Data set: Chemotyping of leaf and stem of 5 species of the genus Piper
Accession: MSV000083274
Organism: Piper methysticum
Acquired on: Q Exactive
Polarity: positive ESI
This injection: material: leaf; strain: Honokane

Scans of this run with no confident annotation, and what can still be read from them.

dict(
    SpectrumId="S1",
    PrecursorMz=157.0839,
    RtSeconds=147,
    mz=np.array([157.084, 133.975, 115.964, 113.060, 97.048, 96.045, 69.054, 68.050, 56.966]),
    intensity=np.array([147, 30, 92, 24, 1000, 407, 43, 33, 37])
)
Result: The ion is C6H14NaO3+. This ion alone may not settle the call. Some main peaks are unassigned, so the spectrum may be mixed.

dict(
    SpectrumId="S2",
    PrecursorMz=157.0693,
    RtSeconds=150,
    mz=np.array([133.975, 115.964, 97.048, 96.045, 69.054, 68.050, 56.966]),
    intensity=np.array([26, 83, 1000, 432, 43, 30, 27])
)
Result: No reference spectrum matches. No confident formula. Losses from the precursor: C2H4O2 to 97.048.

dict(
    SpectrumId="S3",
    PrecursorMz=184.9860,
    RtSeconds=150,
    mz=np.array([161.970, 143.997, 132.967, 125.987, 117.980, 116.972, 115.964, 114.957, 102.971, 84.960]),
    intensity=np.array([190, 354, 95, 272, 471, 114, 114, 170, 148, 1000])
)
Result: Reads as inorganic or metal-containing ion.
